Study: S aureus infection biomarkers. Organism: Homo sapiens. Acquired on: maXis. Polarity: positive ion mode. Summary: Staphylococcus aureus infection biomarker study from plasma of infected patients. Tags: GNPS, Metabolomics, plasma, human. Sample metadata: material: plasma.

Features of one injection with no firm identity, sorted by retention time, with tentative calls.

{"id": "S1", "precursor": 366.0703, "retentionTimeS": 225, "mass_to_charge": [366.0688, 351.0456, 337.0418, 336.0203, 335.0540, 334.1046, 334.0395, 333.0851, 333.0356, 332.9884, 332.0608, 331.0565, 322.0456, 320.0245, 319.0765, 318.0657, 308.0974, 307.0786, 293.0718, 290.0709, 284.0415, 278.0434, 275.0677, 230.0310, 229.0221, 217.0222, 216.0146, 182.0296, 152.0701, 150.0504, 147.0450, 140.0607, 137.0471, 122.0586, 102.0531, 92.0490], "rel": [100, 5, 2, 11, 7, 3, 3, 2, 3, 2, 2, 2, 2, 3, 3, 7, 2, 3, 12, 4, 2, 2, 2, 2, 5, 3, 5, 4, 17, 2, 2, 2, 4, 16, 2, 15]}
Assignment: Losses from the precursor: CH4S to 318.0657. Composition C16H14F2N3O3S+; not identified further. Likely class: Benzimidazoles. A better scan would help confirm this. Confidence 0.97.
Structure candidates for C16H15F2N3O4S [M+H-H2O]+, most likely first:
  Pantoprazole, COc1ccnc(CS(=O)c2nc3cc(OC(F)F)ccc3[nH]2)c1OC (0.30)
  other (0.70)

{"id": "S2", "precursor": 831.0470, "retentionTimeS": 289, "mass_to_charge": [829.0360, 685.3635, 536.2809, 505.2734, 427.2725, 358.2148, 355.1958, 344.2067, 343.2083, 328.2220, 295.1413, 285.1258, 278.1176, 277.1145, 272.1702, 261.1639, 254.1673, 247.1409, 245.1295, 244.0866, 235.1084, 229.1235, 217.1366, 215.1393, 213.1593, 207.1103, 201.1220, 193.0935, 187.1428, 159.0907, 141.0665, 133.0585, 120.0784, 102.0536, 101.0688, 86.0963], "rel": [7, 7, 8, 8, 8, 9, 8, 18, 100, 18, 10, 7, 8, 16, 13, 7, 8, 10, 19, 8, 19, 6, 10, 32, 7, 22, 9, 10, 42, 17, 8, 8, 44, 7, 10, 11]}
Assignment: Small ions: 102.0536 C4H8NO2+, 101.0688 C4H9N2O+, 86.0963 C5H12N+.

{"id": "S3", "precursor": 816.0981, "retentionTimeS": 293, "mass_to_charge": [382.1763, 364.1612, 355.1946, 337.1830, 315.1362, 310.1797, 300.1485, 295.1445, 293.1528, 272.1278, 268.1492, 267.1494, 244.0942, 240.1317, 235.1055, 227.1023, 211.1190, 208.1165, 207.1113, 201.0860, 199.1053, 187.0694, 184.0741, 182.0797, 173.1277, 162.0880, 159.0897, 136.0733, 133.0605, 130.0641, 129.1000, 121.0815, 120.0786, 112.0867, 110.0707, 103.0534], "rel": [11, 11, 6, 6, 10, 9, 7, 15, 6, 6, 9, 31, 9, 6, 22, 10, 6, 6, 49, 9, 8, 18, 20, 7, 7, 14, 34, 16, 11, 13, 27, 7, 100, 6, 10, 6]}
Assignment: Small ions: 159.0897 C10H11N2+, 130.0641 C9H8N+, 103.0534 C8H7+. Commonly read as 159.0897 (tryptophan immonium), though other structures fit.

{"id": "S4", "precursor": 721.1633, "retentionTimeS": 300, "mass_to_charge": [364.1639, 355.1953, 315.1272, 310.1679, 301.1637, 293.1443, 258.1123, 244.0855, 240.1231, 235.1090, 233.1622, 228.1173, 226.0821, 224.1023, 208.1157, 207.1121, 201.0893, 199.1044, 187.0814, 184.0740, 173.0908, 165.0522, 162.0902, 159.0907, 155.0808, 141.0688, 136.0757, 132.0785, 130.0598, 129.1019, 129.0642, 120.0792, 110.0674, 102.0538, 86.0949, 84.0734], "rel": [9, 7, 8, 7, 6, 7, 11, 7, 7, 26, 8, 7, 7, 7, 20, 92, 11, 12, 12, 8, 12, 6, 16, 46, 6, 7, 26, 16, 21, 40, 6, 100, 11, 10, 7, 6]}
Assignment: Small ions: 141.0688 C11H9+, 129.1019 C6H13N2O+, 120.0792 C8H10N+, 102.0538 C4H8NO2+, 86.0949 C5H12N+. Commonly read as 120.0792 (phenylalanine immonium), though other structures fit.

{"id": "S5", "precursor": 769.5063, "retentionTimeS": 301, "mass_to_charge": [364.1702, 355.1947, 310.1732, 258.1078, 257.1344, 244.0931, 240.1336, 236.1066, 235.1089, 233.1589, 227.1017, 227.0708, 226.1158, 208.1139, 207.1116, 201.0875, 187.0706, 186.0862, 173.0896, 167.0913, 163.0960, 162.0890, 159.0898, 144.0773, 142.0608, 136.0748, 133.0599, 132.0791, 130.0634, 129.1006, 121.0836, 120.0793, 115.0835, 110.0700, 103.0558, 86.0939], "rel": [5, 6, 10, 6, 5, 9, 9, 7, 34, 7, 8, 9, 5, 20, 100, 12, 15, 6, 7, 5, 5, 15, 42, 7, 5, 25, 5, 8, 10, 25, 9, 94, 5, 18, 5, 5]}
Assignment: Small ions: 159.0898 C10H11N2+, 132.0791 C9H10N+, 120.0793 C8H10N+. Commonly read as 159.0898 (tryptophan immonium), 120.0793 (phenylalanine immonium), though other structures fit.

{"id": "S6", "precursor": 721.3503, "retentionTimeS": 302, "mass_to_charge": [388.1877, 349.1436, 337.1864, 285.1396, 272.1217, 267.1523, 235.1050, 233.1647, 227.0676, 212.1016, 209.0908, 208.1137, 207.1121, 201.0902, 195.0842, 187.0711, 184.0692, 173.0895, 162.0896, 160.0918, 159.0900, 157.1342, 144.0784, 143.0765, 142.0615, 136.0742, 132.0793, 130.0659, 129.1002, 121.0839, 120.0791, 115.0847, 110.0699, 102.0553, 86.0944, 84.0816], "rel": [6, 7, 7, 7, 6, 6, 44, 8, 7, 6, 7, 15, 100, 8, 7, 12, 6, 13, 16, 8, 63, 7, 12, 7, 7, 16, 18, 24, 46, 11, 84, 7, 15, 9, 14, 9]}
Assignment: Small ions: 159.0900 C10H11N2+, 132.0793 C9H10N+, 115.0847 C5H11N2O+, 86.0944 C5H12N+. Commonly read as 159.0900 (tryptophan immonium), though other structures fit.

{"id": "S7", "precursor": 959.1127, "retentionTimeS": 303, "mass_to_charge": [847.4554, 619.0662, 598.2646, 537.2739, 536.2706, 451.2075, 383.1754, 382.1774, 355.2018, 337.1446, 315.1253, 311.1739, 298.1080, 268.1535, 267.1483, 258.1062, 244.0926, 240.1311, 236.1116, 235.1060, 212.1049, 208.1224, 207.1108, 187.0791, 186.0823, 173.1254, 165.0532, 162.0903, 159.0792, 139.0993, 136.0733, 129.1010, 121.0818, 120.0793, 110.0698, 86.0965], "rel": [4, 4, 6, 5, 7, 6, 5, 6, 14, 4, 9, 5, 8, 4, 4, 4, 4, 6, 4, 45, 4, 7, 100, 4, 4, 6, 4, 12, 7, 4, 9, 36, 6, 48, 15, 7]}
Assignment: Small ions: 120.0793 C8H10N+, 86.0965 C5H12N+. Commonly read as 120.0793 (phenylalanine immonium), though other structures fit.

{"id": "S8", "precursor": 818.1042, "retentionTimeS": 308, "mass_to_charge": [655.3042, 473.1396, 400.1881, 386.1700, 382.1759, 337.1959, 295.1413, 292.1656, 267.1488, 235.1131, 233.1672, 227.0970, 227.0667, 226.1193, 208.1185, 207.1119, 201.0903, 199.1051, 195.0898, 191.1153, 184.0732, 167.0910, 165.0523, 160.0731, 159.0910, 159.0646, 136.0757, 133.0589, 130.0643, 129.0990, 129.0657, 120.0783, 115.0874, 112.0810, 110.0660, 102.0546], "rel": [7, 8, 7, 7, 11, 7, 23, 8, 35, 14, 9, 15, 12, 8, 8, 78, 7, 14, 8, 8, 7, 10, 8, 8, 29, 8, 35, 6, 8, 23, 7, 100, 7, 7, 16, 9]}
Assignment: Small ions: 136.0757 C8H10NO+, 130.0643 C9H8N+, 102.0546 C4H8NO2+. Commonly read as 136.0757 (tyrosine immonium), though other structures fit.

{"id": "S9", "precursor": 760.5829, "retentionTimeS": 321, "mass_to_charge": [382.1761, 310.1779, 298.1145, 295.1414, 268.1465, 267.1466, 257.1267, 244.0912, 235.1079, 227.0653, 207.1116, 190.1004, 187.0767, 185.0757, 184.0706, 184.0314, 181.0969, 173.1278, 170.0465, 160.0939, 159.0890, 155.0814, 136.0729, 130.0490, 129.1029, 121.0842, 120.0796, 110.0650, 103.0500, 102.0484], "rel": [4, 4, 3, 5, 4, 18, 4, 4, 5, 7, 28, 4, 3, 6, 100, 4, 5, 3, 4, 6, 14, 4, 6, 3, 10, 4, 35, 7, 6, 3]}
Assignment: Ion C42H83NO8P+, likely [M+H]+ of C42H82NO8P; structure open. Confidence 0.84.

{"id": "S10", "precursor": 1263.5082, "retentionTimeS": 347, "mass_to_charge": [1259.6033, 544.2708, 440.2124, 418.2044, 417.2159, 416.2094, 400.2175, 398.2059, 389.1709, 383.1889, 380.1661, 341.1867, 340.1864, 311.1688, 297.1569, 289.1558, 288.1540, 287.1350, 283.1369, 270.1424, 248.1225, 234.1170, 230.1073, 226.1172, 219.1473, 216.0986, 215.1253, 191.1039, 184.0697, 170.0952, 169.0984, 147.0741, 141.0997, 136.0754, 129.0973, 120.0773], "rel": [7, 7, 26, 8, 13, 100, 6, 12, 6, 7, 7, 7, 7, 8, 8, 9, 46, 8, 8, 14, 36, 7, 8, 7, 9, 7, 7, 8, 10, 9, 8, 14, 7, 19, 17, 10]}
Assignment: Small ions: 170.0952 C12H12N+, 147.0741 C5H11N2O3+, 136.0754 C8H10NO+. Commonly read as 136.0754 (tyrosine immonium), though other structures fit.

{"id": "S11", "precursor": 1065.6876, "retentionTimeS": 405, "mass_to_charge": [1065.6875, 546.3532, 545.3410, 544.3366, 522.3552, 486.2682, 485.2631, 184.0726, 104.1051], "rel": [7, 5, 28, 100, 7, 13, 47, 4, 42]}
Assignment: Composition C52H104N2NaO14P2+; not identified further. Some main peaks are unassigned, so the spectrum may be mixed.

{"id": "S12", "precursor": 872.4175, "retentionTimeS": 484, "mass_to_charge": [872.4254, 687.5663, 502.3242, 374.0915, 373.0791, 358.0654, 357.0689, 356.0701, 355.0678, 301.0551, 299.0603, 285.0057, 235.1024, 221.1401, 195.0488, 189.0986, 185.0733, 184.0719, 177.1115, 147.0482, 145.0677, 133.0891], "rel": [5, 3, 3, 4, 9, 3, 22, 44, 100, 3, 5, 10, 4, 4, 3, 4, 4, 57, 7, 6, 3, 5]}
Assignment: Reads as siloxane background ion. Confidence 0.95.

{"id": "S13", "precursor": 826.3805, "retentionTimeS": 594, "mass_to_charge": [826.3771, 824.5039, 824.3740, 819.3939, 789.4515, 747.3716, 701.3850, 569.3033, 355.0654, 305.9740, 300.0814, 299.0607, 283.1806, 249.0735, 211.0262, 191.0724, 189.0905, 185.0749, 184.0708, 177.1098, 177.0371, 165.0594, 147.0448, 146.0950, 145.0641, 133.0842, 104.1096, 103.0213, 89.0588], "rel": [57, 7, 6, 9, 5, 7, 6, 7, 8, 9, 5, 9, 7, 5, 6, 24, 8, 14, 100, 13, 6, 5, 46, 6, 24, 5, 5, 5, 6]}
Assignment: Small ions: 146.0950 C10H12N+, 89.0588 C4H9O2+.
